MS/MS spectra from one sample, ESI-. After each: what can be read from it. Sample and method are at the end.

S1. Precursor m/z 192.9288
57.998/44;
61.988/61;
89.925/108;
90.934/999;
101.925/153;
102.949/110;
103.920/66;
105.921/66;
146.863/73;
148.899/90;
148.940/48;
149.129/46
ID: Reads as inorganic or metal-containing ion. It comes off at 4.8 min. Energy setting: 57.

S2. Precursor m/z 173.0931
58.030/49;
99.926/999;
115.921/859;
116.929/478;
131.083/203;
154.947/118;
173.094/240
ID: Neutral losses: C2H2O to 131.083. No confident formula. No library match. It comes off at 8.2 min. Energy setting: 57.

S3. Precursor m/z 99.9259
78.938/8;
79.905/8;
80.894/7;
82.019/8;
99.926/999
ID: Reads as inorganic or metal-containing ion. It comes off at 8.5 min. Energy setting: 57.

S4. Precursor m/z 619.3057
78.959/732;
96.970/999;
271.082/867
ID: No confident formula. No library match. It comes off at 9.5 min. Energy setting: 57.

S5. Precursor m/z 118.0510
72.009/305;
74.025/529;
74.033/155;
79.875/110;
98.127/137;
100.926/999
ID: Neutral losses: C2H6O to 72.009. No confident formula. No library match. It comes off at 12.0 min. Energy setting: 57.

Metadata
Species named by the depositors: Eggerthella lenta
Instrument: Thermo Q Exactive HF hybrid Orbitrap
Sample: time: 44; arg group: R; sample: R_2243_TP3i_3; strain: 2243; chromatography: HILIC; ACQUITY UPLC BEH Amide (150 x 2.1mm,1.7um)
Project: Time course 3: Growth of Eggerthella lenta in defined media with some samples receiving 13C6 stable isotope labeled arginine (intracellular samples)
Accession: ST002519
